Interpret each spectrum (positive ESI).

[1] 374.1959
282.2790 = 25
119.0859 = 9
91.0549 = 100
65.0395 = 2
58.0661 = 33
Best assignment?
Formula candidates: C21H28NO5+ (score 0.75, explains 83%). Assuming C21H28NO5+: fragment formulas: 119.0859 C9H11+, 91.0549 C7H7+, 58.0661 C3H8N+. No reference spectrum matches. The spectrum may be mixed. It comes off at 46 s. CE 40.

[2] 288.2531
288.2539 = 100 [C16H34NO3+ (precursor)]
270.2425 = 3
242.2477 = 21
199.1693 = 10 [C12H23O2+]
120.0658 = 5 [C4H10NO3+]
106.0867 = 9 [C4H12NO2+]
102.0554 = 3 [C4H8NO2+]
100.0762 = 2
88.0764 = 56 [C4H10NO+]
85.1019 = 3 [C6H13+]
74.0609 = 20 [C3H8NO+]
71.0864 = 7 [C5H11+]
70.0660 = 4 [C4H8N+]
57.0709 = 15 [C4H9+]
56.0505 = 9 [C3H6N+]
Identity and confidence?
Likely formula C16H33NO3 ([M+H]+, ion C16H34NO3+). Likely class: Carboxylic acids and derivatives. It comes off at 45 s. CE 40.
Possible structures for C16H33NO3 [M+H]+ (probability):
2-[dodecyl(2-hydroxyethyl)amino]acetic acid, CCCCCCCCCCCCN(CCO)CC(=O)O, p=0.25
not listed, p=0.75

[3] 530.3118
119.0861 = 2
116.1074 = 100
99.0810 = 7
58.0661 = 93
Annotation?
Formula candidates: C30H44NO7+ (score 0.79, explains 96%). Assuming C30H44NO7+: peaks explained: 116.1074 C6H14NO+, 99.0810 C6H11O+, 58.0661 C3H8N+. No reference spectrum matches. It comes off at 43 s. CE 40.

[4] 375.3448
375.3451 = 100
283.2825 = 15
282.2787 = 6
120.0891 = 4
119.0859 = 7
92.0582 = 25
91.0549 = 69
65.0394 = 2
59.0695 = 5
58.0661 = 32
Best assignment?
Small ions: 119.0859 C9H11+, 91.0549 C7H7+, 58.0661 C3H8N+. No formula scored well. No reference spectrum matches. It comes off at 42 s. CE 40.

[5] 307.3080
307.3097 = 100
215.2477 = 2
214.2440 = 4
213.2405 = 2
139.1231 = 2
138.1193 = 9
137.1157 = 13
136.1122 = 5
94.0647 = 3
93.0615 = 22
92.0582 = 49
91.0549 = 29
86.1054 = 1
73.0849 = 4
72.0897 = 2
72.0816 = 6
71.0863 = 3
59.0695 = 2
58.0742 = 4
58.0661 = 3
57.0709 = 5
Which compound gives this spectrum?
Small ions: 91.0549 C7H7+, 72.0816 C4H10N+, 71.0863 C5H11+, 58.0661 C3H8N+, 57.0709 C4H9+. No formula scored well. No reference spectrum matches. It comes off at 46 s. CE 40.

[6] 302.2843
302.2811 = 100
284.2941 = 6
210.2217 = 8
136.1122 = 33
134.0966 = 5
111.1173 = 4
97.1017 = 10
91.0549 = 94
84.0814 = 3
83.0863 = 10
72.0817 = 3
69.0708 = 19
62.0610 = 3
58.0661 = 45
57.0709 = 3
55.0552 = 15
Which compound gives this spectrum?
Formula candidates: C21H36N+ (score 0.87, explains 87%). The first would be C21H35N as [M+H]+. Assuming C21H36N+: fragments: 210.2217 C14H28N+, 136.1122 C9H14N+, 111.1173 C8H15+, 97.1017 C7H13+, 91.0549 C7H7+, 83.0863 C6H11+, 69.0708 C5H9+, 58.0661 C3H8N+, 55.0552 C4H7+. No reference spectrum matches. It comes off at 42 s. CE 40.

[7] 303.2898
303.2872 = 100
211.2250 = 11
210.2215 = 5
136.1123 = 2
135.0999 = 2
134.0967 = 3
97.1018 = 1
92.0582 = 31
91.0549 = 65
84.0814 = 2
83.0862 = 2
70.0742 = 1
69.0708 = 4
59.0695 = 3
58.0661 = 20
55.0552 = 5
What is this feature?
Small ions: 91.0549 C7H7+, 69.0708 C5H9+, 58.0661 C3H8N+, 55.0552 C4H7+. No formula scored well. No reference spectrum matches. It comes off at 46 s. CE 40.

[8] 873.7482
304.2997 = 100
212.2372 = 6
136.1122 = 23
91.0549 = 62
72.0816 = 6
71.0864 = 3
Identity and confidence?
Small ions: 136.1122 C9H14N+, 91.0549 C7H7+, 72.0816 C4H10N+. No formula scored well. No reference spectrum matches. It comes off at 45 s. CE 40.

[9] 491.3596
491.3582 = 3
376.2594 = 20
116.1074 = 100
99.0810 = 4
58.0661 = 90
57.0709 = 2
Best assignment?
Small ions: 58.0661 C3H8N+. Formula candidates: C27H47N4O4+ (score 0.44, explains 96%). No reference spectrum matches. It comes off at 42 s. CE 40.

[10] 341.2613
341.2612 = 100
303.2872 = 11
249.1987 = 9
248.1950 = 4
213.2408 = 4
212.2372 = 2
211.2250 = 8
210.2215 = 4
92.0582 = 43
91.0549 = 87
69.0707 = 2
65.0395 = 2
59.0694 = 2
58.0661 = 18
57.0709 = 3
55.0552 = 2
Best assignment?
Small ions: 91.0549 C7H7+, 58.0661 C3H8N+. No formula scored well. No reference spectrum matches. It comes off at 46 s. CE 40.

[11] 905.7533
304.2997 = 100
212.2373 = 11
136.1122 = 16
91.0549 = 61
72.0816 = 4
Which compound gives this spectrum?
Small ions: 136.1122 C9H14N+, 91.0549 C7H7+. No formula scored well. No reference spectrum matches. It comes off at 47 s. CE 40.

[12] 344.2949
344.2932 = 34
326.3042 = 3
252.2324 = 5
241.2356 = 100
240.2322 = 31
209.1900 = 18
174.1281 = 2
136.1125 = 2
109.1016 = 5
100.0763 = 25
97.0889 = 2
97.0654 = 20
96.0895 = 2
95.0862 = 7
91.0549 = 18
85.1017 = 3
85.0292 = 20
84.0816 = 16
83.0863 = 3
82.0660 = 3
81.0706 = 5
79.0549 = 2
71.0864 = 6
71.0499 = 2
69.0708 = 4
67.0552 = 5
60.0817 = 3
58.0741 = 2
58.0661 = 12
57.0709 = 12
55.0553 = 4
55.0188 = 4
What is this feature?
Small ions: 100.0763 C5H10NO+, 97.0654 C6H9O+, 95.0862 C7H11+, 91.0549 C7H7+, 85.0292 C4H5O2+, 84.0816 C5H10N+, 71.0864 C5H11+, 58.0661 C3H8N+, 57.0709 C4H9+. No formula scored well. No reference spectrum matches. It comes off at 44 s. CE 40.

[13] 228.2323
228.2353 = 52 [C14H30NO+ (precursor)]
168.1406 = 2
168.1155 = 2
112.0765 = 2
88.0764 = 4
85.1019 = 3
74.0610 = 2
71.0864 = 8 [C5H11+]
70.0662 = 4
60.0817 = 100 [C3H10N+]
58.0661 = 15 [C3H8N+]
57.0709 = 21 [C4H9+]
Which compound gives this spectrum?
Tentative composition C14H30NO+. The spectrum may be mixed. It comes off at 44 s. CE 40.

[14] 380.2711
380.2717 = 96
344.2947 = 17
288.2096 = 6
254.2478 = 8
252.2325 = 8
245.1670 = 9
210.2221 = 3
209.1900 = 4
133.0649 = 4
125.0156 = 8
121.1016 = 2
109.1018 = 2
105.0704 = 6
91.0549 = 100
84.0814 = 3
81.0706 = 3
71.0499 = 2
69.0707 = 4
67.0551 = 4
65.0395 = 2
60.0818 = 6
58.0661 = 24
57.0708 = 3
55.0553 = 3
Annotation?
Neutral losses: HCl to 344.2947. Small ions: 105.0704 C8H9+, 91.0549 C7H7+, 60.0818 C3H10N+, 58.0661 C3H8N+. Formula candidates: C23H39ClNO+ (score 0.25, explains 88%). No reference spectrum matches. It comes off at 41 s. CE 40.

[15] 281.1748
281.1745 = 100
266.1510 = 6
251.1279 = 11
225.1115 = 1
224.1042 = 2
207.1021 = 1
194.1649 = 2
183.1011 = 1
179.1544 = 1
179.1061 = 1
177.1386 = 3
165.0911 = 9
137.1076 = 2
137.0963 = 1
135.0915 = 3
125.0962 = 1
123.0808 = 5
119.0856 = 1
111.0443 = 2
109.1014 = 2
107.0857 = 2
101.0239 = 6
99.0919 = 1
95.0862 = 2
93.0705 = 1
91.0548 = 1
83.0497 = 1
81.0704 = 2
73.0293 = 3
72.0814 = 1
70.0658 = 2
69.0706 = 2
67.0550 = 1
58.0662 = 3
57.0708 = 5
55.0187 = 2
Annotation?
Small ions: 137.1076 C8H13N2+, 119.0856 C9H11+, 109.1014 C8H13+, 107.0857 C8H11+, 101.0239 C4H5O3+, 99.0919 C5H11N2+, 95.0862 C7H11+, 93.0705 C7H9+, 91.0548 C7H7+, 83.0497 C5H7O+, 81.0704 C6H9+, 73.0293 C3H5O2+, 72.0814 C4H10N+, 70.0658 C4H8N+, 69.0706 C5H9+, 67.0550 C5H7+, 58.0662 C3H8N+, 57.0708 C4H9+, 55.0187 C3H3O+. No formula scored well. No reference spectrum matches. It comes off at 41 s. CE 40.

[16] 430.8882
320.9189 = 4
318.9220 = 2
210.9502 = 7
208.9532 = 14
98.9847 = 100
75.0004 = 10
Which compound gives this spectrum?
Reads as inorganic or metal-containing ion. It comes off at 47 s. CE 40.

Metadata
Organism or sample type: Mus musculus
MS platform: Thermo Q Exactive Plus Orbitrap
Material: heart
Method: positive ion mode, reversed phase C18
Time: 8 weeks post-surgery
Treatment: sham surgery (control)
Genotype: Fgf21 floxed control (wild type)
Sample metadata: surgery: Sham
Dataset: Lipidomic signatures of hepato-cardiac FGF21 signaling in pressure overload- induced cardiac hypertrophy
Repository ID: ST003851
